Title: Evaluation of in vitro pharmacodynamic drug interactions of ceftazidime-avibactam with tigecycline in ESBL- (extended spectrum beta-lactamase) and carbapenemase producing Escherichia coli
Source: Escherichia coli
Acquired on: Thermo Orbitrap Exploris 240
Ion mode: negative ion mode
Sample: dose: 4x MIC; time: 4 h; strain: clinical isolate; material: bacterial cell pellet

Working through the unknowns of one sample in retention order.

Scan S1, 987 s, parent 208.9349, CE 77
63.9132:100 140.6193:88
Tentative composition C5H3Cl2N2OS-. A better scan would help confirm this. Some main peaks are unassigned, so the spectrum may be mixed.

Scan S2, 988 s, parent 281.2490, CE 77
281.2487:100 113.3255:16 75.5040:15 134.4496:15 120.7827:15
The ion is C18H33O2-. A better scan would help confirm this.

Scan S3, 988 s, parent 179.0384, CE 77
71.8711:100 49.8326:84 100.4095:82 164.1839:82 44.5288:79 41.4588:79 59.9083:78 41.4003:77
Tentative composition C6H11O4S-. A better scan would help confirm this. Some main peaks are unassigned, so the spectrum may be mixed.

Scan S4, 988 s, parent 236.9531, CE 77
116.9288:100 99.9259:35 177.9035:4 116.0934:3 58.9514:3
Probably not a sample metabolite as such: iron adduct ion, FeC5H9O5S-.

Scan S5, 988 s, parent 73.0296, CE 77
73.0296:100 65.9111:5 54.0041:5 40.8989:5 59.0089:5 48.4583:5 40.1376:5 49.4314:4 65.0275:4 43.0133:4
Tentative composition C3H5O2-.

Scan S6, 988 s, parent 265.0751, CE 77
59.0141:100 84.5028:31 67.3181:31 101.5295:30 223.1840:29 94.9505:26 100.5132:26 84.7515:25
Tentative composition C10H17O6S-. Some main peaks are unassigned, so the spectrum may be mixed.

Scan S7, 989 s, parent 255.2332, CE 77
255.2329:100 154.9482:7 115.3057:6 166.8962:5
The ion is C16H31O2-. A better scan would help confirm this.

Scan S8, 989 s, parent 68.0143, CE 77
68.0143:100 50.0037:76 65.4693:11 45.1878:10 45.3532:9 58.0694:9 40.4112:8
Ion C3H2NO-, likely [M-H]- of C3H3NO; structure open. A better scan would help confirm this.
Chance of each structure for C3H3NO [M-H]-: 0.04 2-aminocycloprop-2-en-1-one, Nc1cc1=O; 0.04 Propiolamide, C#CC(N)=O; 0.03 Acetyl cyanide, CC(=O)C#N; 0.89 something else
Annotated peaks: 68.0143 = C3H2NO- (precursor); 50.0037 = C3N- (loss of H2O)

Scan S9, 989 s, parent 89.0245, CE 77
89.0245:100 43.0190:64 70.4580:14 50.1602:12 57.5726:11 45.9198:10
The ion is C3H5O3-. A better scan would help confirm this.
Annotated peaks: 89.0245 = C3H5O3- (precursor); 43.0190 = C2H3O- (loss of CH2O2)

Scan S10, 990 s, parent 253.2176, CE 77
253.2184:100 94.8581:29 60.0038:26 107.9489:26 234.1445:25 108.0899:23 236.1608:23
Tentative composition C16H29O2-. Some main peaks are unassigned, so the spectrum may be mixed. The spectrum may be mixed.

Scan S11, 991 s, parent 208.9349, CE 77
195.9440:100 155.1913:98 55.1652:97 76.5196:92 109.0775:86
Tentative composition C5H3Cl2N2OS-. A better scan would help confirm this. Some main peaks are unassigned, so the spectrum may be mixed.

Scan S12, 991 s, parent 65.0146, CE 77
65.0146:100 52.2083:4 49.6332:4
The ion is C3HN2-. A better scan would help confirm this.

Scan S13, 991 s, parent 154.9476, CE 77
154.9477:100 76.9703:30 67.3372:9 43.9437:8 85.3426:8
The ion is C2H3O4S2-. A better scan would help confirm this. The spectrum may be mixed.
Annotated peaks: 154.9477 = C2H3O4S2- (precursor); 76.9703 = CHO2S- (loss of CH2O2S)

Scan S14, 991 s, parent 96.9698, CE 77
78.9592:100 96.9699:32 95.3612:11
The ion is CH2ClO3-. A better scan would help confirm this.
Chance of each structure for CH3ClO3 [M-H]-: 0.22 chloromethanetriol, OC(O)(O)Cl; 0.78 something else
Annotated peaks: 96.9699 = CH2ClO3- (precursor); 78.9592 = CClO2- (loss of H2O)

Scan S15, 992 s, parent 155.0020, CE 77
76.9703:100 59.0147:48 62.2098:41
Tentative composition C3H7O5S-.
Chance of each structure: 0.06 LLQ, O=S(=O)(O)CC(O)CO as [M-H]-; 0.04 methyl hydroxymethanesulfinate, COS(=O)CO as [M+HCOO]-; 0.04 1,2,3-trihydroxypropane-1-sulfinic acid, O=S(O)C(O)C(O)CO as [M-H]-; 0.86 something else
Annotated peaks: 76.9703 = CHO2S- (loss of C2H6O3); 59.0147 = C2H3O2- (loss of CH4O3S)

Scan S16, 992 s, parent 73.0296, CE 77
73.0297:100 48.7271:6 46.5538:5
The ion is C3H5O2-. A better scan would help confirm this.

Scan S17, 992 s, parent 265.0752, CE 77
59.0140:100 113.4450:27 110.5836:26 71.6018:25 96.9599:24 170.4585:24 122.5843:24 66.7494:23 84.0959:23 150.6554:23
Tentative composition C10H17O6S-. Some main peaks are unassigned, so the spectrum may be mixed.

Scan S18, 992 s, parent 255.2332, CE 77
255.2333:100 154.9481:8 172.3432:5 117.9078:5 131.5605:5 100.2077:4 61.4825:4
The ion is C16H31O2-. A better scan would help confirm this.

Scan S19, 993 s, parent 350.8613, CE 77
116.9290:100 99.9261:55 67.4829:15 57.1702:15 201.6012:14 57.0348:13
Likely inorganic or metal-containing ion. A better scan would help confirm this.

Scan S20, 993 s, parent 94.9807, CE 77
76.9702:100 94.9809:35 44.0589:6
The ion is CH3O3S-. A better scan would help confirm this.
Chance of each structure for CH4O3S [M-H]-: 0.22 Methanesulfonic acid, CS(=O)(=O)O; 0.05 C=S(=O)(O)O; 0.03 hydroxymethanesulfinic acid, O=S(O)CO; 0.70 something else
Annotated peaks: 94.9809 = CH3O3S- (precursor); 76.9702 = CHO2S- (loss of H2O)

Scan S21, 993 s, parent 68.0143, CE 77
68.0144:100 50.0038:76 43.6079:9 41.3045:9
Ion C3H2NO-, likely [M-H]- of C3H3NO; structure open. A better scan would help confirm this.
Annotated peaks: 68.0144 = C3H2NO- (precursor); 50.0038 = C3N- (loss of H2O)

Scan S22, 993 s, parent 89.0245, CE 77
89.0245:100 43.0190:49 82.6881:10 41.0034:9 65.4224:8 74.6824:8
The ion is C3H5O3-.
Annotated peaks: 89.0245 = C3H5O3- (precursor); 43.0190 = C2H3O- (loss of CH2O2); 41.0034 = C2HO- (loss of CH4O2)

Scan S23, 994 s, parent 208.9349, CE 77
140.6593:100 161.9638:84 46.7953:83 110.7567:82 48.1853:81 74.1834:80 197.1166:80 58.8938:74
Tentative composition C5H3Cl2N2OS-. A better scan would help confirm this. Some main peaks are unassigned, so the spectrum may be mixed.

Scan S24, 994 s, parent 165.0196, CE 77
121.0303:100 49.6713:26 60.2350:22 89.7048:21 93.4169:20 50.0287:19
Ion C8H5O4-, likely [M-H]- of C8H6O4; structure open. Some main peaks are unassigned, so the spectrum may be mixed.

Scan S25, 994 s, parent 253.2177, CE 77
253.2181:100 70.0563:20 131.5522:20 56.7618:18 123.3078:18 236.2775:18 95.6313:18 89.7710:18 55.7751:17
Tentative composition C16H29O2-. A better scan would help confirm this. Some main peaks are unassigned, so the spectrum may be mixed. The spectrum may be mixed.

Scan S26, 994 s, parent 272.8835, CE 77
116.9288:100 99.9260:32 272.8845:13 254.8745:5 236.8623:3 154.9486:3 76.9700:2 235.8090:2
Likely inorganic or metal-containing ion. A better scan would help confirm this.

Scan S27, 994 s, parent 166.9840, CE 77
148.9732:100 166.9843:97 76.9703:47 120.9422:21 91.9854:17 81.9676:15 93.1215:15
Likely inorganic or metal-containing ion.

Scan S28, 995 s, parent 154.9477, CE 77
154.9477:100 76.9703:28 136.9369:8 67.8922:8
Tentative composition C2H3O4S2-. The spectrum may be mixed.
Annotated peaks: 154.9477 = C2H3O4S2- (precursor); 136.9369 = C2HO3S2- (loss of H2O); 76.9703 = CHO2S- (loss of CH2O2S)

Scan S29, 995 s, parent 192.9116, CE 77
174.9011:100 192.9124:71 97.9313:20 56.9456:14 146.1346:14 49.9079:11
Likely inorganic or metal-containing ion.

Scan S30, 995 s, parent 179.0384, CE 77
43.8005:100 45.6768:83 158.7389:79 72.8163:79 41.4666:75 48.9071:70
Tentative composition C6H11O4S-. A better scan would help confirm this. Some main peaks are unassigned, so the spectrum may be mixed.
